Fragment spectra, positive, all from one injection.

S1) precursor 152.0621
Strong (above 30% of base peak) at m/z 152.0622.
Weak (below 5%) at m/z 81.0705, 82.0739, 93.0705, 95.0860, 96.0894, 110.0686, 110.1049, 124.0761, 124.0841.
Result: No confident formula. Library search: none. Retention 11.6 min.

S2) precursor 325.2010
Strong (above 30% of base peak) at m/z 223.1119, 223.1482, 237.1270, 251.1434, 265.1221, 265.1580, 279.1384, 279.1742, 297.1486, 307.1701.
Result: Reads as calcium adduct ion (CaC13H32N3O2Na+). Retention 11.6 min.

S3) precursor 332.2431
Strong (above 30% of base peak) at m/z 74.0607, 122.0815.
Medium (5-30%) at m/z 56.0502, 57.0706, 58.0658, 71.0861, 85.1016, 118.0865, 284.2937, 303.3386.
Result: Formula candidates: C17H34NO5+, score 0.83. If C17H34NO5+: peaks explained: 122.0815 C4H12NO3+, 118.0865 C5H12NO2+, 85.1016 C6H13+, 74.0607 C3H8NO+, 71.0861 C5H11+, 58.0658 C3H8N+, 57.0706 C4H9+, 56.0502 C3H6N+. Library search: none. Retention 11.6 min.

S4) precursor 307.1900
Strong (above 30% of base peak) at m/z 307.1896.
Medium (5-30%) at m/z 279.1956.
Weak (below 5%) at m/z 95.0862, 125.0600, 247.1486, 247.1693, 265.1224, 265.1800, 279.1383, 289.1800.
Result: The ion is C18H27O4+. A better scan would help confirm this. Retention 11.6 min.
Peak assignments: 95.0862: C7H11+ | 125.0600: C7H9O2+ loss of C11H18O2 | 247.1693: C16H23O2+ loss of C2H4O2 | 265.1800: C16H25O3+ loss of C2H2O | 279.1956: C17H27O3+ loss of CO | 289.1800: C18H25O3+ loss of H2O | 307.1896: C18H27O4+ (precursor)

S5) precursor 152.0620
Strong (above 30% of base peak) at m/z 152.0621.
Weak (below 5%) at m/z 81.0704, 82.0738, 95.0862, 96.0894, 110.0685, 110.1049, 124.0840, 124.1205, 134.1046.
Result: No confident formula. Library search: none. Retention 11.7 min.

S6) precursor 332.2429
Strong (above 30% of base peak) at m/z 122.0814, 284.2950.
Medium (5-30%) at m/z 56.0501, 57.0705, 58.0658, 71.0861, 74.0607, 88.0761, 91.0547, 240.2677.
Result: Best ion formula, uncertain: C17H34NO5+. Retention 11.7 min.
Peak assignments: 56.0501: C3H6N+ | 57.0705: C4H9+ | 58.0658: C3H8N+ | 71.0861: C5H11+ | 74.0607: C3H8NO+ | 88.0761: C4H10NO+ | 91.0547: C7H7+ | 122.0814: C4H12NO3+

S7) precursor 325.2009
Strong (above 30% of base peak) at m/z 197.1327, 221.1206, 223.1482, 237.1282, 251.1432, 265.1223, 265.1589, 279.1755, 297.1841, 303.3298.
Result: Best ion formula, uncertain: C18H29O5+. Another ion of the same compound would help confirm this. Retention 11.7 min.

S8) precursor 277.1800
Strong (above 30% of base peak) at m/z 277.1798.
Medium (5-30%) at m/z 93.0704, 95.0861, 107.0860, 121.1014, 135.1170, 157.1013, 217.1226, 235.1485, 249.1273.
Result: The ion is C17H25O3+. Retention 11.7 min.
Peak assignments: 93.0704: C7H9+ loss of C10H16O3 | 95.0861: C7H11+ loss of C10H14O3 | 107.0860: C8H11+ loss of C9H14O3 | 121.1014: C9H13+ loss of C8H12O3 | 135.1170: C10H15+ loss of C7H10O3 | 157.1013: C12H13+ loss of C5H12O3 | 217.1226: C14H17O2+ loss of C3H8O | 277.1798: C17H25O3+ (precursor)

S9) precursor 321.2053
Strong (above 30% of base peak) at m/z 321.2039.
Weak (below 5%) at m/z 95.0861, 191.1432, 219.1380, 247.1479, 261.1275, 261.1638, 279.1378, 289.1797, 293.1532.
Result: Neutral losses: CH4O to 289.1797. Formula candidates: C19H29O4+, score 0.77. If right, neutral C19H28O4, [M+H]+. If C19H29O4+: fragments: 289.1797 C18H25O3+, 219.1380 C14H19O2+, 191.1432 C13H19O+, 95.0861 C7H11+. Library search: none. Retention 11.7 min.

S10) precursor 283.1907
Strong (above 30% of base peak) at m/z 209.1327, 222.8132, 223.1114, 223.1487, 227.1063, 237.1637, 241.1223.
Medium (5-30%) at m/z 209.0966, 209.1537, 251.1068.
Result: Best ion formula, uncertain: C16H27O4+. This spectrum alone may not be enough to confirm it. Retention 11.8 min.

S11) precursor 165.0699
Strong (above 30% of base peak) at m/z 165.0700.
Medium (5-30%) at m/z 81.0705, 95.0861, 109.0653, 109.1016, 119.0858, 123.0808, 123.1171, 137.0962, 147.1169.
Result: The ion is C13H9+. May be an in-source fragment. Retention 11.8 min.

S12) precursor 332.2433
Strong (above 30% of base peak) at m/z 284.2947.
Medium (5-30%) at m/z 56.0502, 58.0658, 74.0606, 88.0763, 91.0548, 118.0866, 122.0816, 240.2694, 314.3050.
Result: Best ion formula, uncertain: C17H34NO5+. Retention 11.8 min.

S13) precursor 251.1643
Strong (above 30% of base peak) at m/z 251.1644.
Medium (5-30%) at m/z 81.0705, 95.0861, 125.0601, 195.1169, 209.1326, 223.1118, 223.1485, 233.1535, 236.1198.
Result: The ion is C15H23O3+. Retention 11.8 min.
Peak assignments: 81.0705: C6H9+ loss of C9H14O3 | 95.0861: C7H11+ loss of C8H12O3 | 125.0601: C7H9O2+ loss of C8H14O | 233.1535: C15H21O2+ loss of H2O | 251.1644: C15H23O3+ (precursor)

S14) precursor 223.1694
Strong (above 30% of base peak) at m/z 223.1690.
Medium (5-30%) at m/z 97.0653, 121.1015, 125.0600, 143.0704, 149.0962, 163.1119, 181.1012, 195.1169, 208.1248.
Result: Best ion formula, uncertain: C14H23O2+. Retention 11.8 min.
Peak assignments: 97.0653: C6H9O+ loss of C8H14O | 121.1015: C9H13+ loss of C5H10O2 | 125.0600: C7H9O2+ loss of C7H14 | 149.0962: C10H13O+ loss of C4H10O | 163.1119: C11H15O+ loss of C3H8O | 223.1690: C14H23O2+ (precursor)

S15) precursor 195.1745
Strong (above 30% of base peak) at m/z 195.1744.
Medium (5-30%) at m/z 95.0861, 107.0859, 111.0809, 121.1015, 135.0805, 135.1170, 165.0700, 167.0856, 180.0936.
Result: The ion is C13H23O+. Retention 11.8 min.

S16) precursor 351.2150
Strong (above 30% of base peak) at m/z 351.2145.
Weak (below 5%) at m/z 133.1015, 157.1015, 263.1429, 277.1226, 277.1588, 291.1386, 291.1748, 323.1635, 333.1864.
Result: Reads as calcium adduct ion (CaC18H35N2S+). Retention 11.8 min.

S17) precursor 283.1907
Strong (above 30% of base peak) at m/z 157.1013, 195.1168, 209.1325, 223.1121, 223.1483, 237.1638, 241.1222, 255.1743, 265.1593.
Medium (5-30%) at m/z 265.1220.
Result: Best ion formula, uncertain: C16H27O4+. Another ion of the same compound would help confirm this. Retention 11.9 min.

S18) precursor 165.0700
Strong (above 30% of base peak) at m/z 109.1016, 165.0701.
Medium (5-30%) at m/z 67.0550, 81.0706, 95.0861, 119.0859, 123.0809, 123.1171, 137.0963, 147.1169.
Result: The ion is C13H9+. May be an in-source fragment. Retention 11.9 min.

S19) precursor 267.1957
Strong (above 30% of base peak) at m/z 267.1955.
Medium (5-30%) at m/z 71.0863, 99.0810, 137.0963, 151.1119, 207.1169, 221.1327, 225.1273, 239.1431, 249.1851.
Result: C16H27O3+; most likely C16H26O3 as [M+H]+. No structure assigned. Retention 11.9 min.
Peak assignments: 71.0863: C5H11+ loss of C11H16O3 | 99.0810: C6H11O+ loss of C10H16O2 | 137.0963: C9H13O+ loss of C7H14O2 | 151.1119: C10H15O+ loss of C6H12O2 | 249.1851: C16H25O2+ loss of H2O | 267.1955: C16H27O3+ (precursor)

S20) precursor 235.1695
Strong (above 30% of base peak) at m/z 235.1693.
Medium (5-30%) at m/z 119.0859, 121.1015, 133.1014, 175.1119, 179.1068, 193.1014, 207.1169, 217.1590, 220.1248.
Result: The ion is C15H23O2+. Retention 11.9 min.
Peak assignments: 119.0859: C9H11+ loss of C6H12O2 | 121.1015: C9H13+ loss of C6H10O2 | 133.1014: C10H13+ loss of C5H10O2 | 175.1119: C12H15O+ loss of C3H8O | 179.1068: C11H15O2+ loss of C4H8 | 217.1590: C15H21O+ loss of H2O | 235.1693: C15H23O2+ (precursor)

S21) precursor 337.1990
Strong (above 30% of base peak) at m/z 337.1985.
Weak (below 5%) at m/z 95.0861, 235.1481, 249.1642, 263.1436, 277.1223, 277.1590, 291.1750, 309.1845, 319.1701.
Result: Reads as calcium adduct ion (CaC17H33N2S+). Retention 11.9 min.

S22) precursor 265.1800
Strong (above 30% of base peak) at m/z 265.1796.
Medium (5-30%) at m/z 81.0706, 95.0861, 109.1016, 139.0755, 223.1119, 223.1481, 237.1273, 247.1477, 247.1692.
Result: Best ion formula, uncertain: C16H25O3+. A better scan would help confirm this. Retention 11.9 min.
Peak assignments: 81.0706: C6H9+ loss of C10H16O3 | 95.0861: C7H11+ loss of C9H14O3 | 109.1016: C8H13+ loss of C8H12O3 | 139.0755: C8H11O2+ loss of C8H14O | 247.1692: C16H23O2+ loss of H2O | 265.1796: C16H25O3+ (precursor)

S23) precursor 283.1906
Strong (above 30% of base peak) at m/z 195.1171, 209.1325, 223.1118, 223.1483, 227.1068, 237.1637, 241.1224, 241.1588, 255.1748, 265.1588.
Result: The ion is C16H27O4+. Another ion of the same compound would help confirm this. Retention 11.9 min.

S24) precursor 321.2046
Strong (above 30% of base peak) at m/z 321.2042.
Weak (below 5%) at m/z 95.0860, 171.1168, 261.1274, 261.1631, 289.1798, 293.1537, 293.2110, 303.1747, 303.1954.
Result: Neutral losses: H2O to 303.1954, CO to 293.2110, CH4O to 289.1798. Low-mass fragments fit 171.1168 C13H15+, 95.0860 C7H11+. No confident formula. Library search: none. Retention 12.0 min.

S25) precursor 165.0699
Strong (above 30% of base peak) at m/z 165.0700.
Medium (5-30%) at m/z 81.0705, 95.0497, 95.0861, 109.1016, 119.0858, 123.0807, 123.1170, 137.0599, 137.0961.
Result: No confident formula. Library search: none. Retention 12.0 min.

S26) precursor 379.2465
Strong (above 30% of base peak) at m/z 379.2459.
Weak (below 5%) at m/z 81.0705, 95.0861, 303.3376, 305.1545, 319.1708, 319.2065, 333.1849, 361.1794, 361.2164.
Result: Best ion formula, uncertain: C20H36NaO5+. A better scan would help confirm this. Retention 12.0 min.

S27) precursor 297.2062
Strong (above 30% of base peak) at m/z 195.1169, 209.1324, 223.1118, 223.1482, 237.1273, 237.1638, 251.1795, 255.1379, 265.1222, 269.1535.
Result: Best ion formula, uncertain: C17H29O4+. Another ion of the same compound would help confirm this. Retention 12.0 min.

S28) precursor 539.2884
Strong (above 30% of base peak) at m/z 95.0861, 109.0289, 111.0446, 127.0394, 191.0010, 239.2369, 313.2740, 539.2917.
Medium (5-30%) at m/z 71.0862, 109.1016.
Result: Low-mass fragments fit 127.0394 C6H7O3+, 111.0446 C6H7O2+, 109.1016 C8H13+, 109.0289 C6H5O2+, 95.0861 C7H11+, 71.0862 C5H11+. Formula candidates: C25H47O10S+, score 0.14. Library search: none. Retention 12.0 min.

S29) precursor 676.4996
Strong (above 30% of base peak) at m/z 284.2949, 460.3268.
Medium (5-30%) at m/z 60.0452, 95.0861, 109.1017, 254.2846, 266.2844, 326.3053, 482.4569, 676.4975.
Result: C36H70NO10+; most likely C36H69NO10 as [M+H]+. No structure assigned. Retention 12.1 min.
Peak assignments: 60.0452: C2H6NO+ | 95.0861: C7H11+ | 109.1017: C8H13+ | 254.2846: C17H36N+ | 266.2844: C18H36N+ | 284.2949: C18H38NO+ | 326.3053: C20H40NO2+ | 460.3268: C24H46NO7+ | 482.4569: C30H60NO3+ loss of C6H10O7 | 676.4975: C36H70NO10+ (precursor)

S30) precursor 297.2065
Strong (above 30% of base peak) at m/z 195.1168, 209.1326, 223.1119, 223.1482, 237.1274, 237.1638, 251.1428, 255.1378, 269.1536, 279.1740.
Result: Best ion formula, uncertain: C17H29O4+. Another ion of the same compound would help confirm this. Retention 12.1 min.

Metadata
Listed for the study as a whole: Synechococcus, environmental samples
Instrument: Orbitrap QExactive HF
Study design: Interlaboratory comparison of LC-MS/MS analysis of marine dissolved organic matter and algal extracts. Samples include algal extract, a marine DOM mixture, and their mixtures at different ratios, with blanks and QC.
Preparation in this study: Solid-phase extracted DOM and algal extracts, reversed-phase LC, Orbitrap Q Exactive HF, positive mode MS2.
This injection: material: mixture of algal extract and marine DOM
Project: DOM Interlab-LCMS 2021 - lab15
Accession: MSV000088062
